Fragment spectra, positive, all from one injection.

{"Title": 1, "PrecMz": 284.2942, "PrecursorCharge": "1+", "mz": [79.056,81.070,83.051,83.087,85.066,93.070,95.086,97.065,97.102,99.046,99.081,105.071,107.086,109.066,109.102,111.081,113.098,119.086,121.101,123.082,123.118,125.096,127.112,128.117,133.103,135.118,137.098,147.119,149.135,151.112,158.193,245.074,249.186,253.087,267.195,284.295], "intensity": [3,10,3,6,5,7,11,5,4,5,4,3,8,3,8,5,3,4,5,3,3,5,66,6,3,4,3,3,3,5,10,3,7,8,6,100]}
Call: Ion formula probably C18H38NO+. Retention 259 s.
Peaks: 81.070: C6H9+; 85.066: C5H9O+; 93.070: C7H9+; 95.086: C7H11+; 97.065: C6H9O+; 97.102: C7H13+; 99.081: C6H11O+; 107.086: C8H11+; 109.102: C8H13+; 111.081: C7H11O+; 127.112: C8H15O+; 284.295: C18H38NO+ precursor

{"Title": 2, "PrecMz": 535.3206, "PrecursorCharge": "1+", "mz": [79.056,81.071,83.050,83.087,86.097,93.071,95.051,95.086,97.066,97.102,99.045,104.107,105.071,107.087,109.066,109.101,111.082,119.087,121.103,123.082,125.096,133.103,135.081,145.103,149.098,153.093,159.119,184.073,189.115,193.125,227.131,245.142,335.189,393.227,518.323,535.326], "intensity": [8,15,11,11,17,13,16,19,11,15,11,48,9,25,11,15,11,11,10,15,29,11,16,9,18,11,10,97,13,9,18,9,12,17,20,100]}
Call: Low-mass fragments fit 109.101 C8H13+, 104.107 C5H14NO+, 97.102 C7H13+, 95.086 C7H11+, 86.097 C5H12N+, 81.071 C6H9+. Possible markers: 104.107 (choline). No formula scored well. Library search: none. Retention 269 s.

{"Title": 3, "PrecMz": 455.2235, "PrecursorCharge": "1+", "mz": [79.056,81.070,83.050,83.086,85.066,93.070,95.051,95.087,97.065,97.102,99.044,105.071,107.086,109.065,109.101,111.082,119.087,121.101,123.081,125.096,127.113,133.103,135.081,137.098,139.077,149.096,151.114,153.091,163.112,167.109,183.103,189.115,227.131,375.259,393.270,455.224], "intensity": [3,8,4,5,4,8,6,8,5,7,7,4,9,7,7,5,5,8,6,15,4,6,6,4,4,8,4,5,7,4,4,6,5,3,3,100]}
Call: Ion formula probably C21H36NaO9+. Retention 246 s.
Peaks: 81.070: C6H9+; 83.086: C6H11+; 93.070: C7H9+; 97.065: C6H9O+; 97.102: C7H13+; 99.044: C5H7O2+; 107.086: C8H11+; 109.065: C7H9O+; 109.101: C8H13+; 149.096: C10H13O+; 153.091: C9H13O2+; 163.112: C11H15O+; 183.103: C10H15O3+; 455.224: C21H36NaO9+ precursor

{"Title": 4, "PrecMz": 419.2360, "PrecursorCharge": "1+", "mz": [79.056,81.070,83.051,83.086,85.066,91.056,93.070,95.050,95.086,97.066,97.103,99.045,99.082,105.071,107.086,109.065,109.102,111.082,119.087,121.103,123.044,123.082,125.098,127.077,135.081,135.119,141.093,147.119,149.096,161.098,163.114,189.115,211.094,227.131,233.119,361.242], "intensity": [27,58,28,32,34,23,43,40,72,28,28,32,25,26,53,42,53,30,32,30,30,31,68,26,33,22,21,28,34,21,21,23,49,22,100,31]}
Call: Low-mass fragments fit 149.096 C10H13O+, 109.102 C8H13+, 109.065 C7H9O+, 107.086 C8H11+, 99.045 C5H7O2+, 95.086 C7H11+, 95.050 C6H7O+, 93.070 C7H9+, 85.066 C5H9O+, 83.086 C6H11+, 81.070 C6H9+. No formula scored well. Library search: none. Retention 261 s.

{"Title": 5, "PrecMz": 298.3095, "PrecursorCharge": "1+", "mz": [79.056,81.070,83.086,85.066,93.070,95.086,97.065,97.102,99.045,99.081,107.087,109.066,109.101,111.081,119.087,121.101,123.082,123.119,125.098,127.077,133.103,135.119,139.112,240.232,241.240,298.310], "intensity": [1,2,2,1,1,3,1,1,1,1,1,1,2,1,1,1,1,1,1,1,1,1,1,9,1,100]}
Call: Ion formula probably C19H40NO+. Retention 269 s.
Peaks: 81.070: C6H9+; 83.086: C6H11+; 93.070: C7H9+; 95.086: C7H11+; 97.065: C6H9O+; 97.102: C7H13+; 99.081: C6H11O+; 109.101: C8H13+; 111.081: C7H11O+; 139.112: C9H15O+; 240.232: C15H30NO+ (loss of C4H10); 298.310: C19H40NO+ precursor

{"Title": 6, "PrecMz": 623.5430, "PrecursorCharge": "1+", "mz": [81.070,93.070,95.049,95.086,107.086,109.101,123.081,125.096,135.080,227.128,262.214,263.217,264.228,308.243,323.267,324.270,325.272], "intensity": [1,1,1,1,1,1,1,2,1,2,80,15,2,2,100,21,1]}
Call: Ion formula probably C34H72N4NaO4+. Retention 267 s.

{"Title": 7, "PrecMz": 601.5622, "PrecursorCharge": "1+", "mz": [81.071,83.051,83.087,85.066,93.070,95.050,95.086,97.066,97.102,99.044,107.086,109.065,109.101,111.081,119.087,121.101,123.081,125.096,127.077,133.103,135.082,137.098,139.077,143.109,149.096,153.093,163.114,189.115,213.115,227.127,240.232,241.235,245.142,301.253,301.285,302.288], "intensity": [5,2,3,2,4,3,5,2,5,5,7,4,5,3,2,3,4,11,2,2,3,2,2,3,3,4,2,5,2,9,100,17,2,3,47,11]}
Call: Ion formula probably C34H73N4O4+. Retention 273 s.
Candidates for C17H36N2O2 [2M+H]+, with the chance of each: lauramidopropyl dimethylamine oxide, CCCCCCCCCCCC(=O)NCCC[N+](C)(C)[O-]: 30%; other: 70%
Peaks: 95.086: C7H11+; 97.102: C7H13+; 99.044: C5H7O2+; 107.086: C8H11+; 109.101: C8H13+; 227.127: C12H19O4+; 240.232: C15H30NO+; 301.285: C17H37N2O2+

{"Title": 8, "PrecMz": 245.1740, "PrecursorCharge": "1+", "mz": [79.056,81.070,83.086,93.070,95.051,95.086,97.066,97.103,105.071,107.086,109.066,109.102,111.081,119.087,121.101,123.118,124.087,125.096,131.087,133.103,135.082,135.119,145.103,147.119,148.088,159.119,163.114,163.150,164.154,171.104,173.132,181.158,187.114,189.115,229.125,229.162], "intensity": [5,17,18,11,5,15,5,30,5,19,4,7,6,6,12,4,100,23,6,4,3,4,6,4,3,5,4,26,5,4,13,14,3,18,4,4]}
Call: Ion formula C13H25O4+; adduct and structure open. Retention 260 s.

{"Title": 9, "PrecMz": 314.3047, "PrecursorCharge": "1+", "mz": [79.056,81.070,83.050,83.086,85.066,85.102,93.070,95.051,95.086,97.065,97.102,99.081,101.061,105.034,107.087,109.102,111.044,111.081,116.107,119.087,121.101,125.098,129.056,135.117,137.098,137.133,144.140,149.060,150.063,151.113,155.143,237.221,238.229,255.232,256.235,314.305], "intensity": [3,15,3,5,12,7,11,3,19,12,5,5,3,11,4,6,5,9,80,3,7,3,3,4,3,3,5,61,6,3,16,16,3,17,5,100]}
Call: Ion formula probably C19H40NO2+. Retention 256 s.
Peaks: 81.070: C6H9+; 83.086: C6H11+; 85.102: C6H13+; 93.070: C7H9+; 95.086: C7H11+; 97.065: C6H9O+; 97.102: C7H13+; 99.081: C6H11O+; 109.102: C8H13+; 111.081: C7H11O+; 116.107: C6H14NO+; 135.117: C10H15+; 137.133: C10H17+; 155.143: C10H19O+; 237.221: C16H29O+ (loss of C3H11NO); 255.232: C16H31O2+ (loss of C3H9N); 314.305: C19H40NO2+ precursor

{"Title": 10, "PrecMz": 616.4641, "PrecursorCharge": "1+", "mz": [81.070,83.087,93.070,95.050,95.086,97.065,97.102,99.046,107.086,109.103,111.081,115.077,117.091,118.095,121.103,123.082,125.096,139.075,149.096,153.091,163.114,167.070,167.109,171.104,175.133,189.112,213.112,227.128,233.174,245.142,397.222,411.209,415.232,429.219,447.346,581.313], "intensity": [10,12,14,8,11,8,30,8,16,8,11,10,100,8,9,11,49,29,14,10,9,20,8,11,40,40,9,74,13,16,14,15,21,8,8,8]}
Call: [M+NH4]+ of C30H62O11; best candidate, uncertain: PPG (10), CC(O)COC(C)COC(C)COC(C)COC(C)COC(C)COC(C)COC(C)COC(C)COC(C)CO. This scan alone may not settle the call. Retention 270 s.
Candidates for C30H62O11 [M+NH4]+, with the chance of each: PPG (10), CC(O)COC(C)COC(C)COC(C)COC(C)COC(C)COC(C)COC(C)COC(C)COC(C)CO: 59%; CC(O)COC(C)COC(C)COC(C)COC(C)COCC(C)OCC(C)OCC(C)OCC(C)OCC(C)O: 5%; other: 36%
Peaks: 81.070: C6H9+; 93.070: C7H9+; 95.050: C6H7O+; 95.086: C7H11+; 97.065: C6H9O+; 97.102: C7H13+; 107.086: C8H11+; 111.081: C7H11O+; 117.091: C6H13O2+; 139.075: C8H11O2+; 149.096: C10H13O+; 153.091: C9H13O2+; 167.070: C9H11O3+; 171.104: C12H13N+•; 175.133: C9H19O3+; 189.112: C9H17O4+; 213.112: C11H17O4+; 227.128: C12H19O4+; 233.174: C12H25O4+; 245.142: C15H19NO2+•

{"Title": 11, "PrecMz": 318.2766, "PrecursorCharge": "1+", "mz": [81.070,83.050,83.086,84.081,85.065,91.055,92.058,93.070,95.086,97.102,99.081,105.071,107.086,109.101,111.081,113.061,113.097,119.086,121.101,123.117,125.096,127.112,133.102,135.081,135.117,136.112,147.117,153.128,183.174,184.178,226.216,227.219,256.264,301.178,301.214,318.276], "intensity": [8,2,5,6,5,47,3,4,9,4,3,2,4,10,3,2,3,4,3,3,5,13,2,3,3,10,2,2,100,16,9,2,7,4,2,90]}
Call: Low-mass fragments fit 127.112 C8H15O+, 109.101 C8H13+, 95.086 C7H11+, 91.055 C7H7+, 85.065 C5H9O+, 84.081 C5H10N+, 83.086 C6H11+, 81.070 C6H9+. Possible markers: 91.055 (benzyl or tropylium). No formula scored well. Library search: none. Retention 270 s.

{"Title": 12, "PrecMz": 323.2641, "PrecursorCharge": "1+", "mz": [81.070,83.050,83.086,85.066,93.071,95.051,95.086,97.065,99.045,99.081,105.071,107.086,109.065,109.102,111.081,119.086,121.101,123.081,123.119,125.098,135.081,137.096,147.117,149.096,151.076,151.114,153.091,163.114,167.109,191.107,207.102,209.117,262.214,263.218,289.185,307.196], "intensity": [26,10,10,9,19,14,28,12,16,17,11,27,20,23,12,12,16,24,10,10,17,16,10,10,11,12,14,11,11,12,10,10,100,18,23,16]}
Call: Low-mass fragments fit 119.086 C9H11+, 111.081 C7H11O+, 109.102 C8H13+, 109.065 C7H9O+, 107.086 C8H11+, 99.081 C6H11O+, 99.045 C5H7O2+, 97.065 C6H9O+, 95.086 C7H11+, 83.086 C6H11+, 83.050 C5H7O+, 81.070 C6H9+. No formula scored well. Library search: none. Retention 272 s.

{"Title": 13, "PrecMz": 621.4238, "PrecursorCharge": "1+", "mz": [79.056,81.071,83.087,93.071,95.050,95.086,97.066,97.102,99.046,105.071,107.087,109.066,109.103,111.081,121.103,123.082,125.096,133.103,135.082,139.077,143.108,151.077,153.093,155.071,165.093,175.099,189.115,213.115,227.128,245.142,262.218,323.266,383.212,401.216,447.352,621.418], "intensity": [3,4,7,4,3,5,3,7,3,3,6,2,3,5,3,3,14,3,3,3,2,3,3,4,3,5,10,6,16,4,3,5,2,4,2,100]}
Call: Low-mass fragments fit 155.071 C8H11O3+, 111.081 C7H11O+, 97.102 C7H13+, 95.086 C7H11+. No formula scored well. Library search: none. Retention 272 s.

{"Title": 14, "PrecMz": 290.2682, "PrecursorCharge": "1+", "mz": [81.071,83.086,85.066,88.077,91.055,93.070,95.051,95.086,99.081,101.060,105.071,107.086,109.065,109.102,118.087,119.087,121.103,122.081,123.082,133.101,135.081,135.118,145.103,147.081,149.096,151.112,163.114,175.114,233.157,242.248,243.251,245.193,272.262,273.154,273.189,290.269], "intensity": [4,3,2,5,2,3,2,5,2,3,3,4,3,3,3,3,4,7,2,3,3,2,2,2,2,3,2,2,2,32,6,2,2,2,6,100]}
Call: Ion formula probably C16H36NO3+. This scan alone may not settle the call. Retention 271 s.
Candidates for C16H32O3 [M+NH4]+, with the chance of each: 16-hydroxypalmitic acid, O=C(O)CCCCCCCCCCCCCCCO: 13%; other: 87%
Peaks: 81.071: C6H9+; 83.086: C6H11+; 91.055: C7H7+; 93.070: C7H9+; 95.086: C7H11+; 99.081: C6H11O+; 101.060: C5H9O2+; 107.086: C8H11+; 109.065: C7H9O+; 109.102: C8H13+; 118.087: C5H12NO2+; 122.081: C4H12NO3+; 133.101: C10H13+; 151.112: C10H15O+; 242.248: C15H32NO+ (loss of CH4O2); 290.269: C16H36NO3+ precursor

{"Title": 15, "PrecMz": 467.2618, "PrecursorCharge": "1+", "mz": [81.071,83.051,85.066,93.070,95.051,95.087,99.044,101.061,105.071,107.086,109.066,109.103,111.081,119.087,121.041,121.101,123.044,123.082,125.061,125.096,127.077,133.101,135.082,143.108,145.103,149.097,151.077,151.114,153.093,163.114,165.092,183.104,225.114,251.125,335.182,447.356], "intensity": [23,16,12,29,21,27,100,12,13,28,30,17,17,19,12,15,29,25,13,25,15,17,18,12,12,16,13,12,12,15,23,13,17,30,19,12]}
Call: Low-mass fragments fit 149.097 C10H13O+, 133.101 C10H13+, 111.081 C7H11O+, 107.086 C8H11+, 99.044 C5H7O2+, 93.070 C7H9+, 81.071 C6H9+. No formula scored well. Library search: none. Retention 240 s.

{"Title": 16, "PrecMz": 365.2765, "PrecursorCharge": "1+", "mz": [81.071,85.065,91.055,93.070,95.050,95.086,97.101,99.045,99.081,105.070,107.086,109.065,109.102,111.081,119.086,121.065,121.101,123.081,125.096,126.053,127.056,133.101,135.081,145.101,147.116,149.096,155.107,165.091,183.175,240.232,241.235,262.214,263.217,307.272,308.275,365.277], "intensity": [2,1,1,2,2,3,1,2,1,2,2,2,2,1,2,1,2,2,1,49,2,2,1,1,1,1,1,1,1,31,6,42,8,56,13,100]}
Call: [M+Na]+ of C19H38N2O3; probably Lauramidopropyl betaine, CCCCCCCCCCCC(=O)NCCC[N+](C)(C)CC(=O)[O-] or a near isomer. Retention 258 s.
Candidates for C19H38N2O3 [M+Na]+, with the chance of each: Lauramidopropyl betaine, CCCCCCCCCCCC(=O)NCCC[N+](C)(C)CC(=O)[O-]: 84%; other: 16%
Peaks: 81.071: C6H9+; 95.086: C7H11+; 99.045: C5H7O2+; 109.102: C8H13+; 126.053: C4H9NNaO2+; 240.232: C15H30NO+; 262.214: C15H29NNaO+; 307.272: C17H36N2NaO+ (loss of C2H2O2); 365.277: C19H38N2NaO3+ precursor

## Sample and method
Study organism: Bike
Mass spectrometer: Q Exactive
Preparation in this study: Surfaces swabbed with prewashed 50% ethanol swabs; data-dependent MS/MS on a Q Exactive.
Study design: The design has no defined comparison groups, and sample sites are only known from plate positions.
Extract: 50% ethanol swab
Setting: bike and helmet surfaces
Material: swab of bike, helmet or lock surface
Study: Wide MS Course Human Habitat Group 1
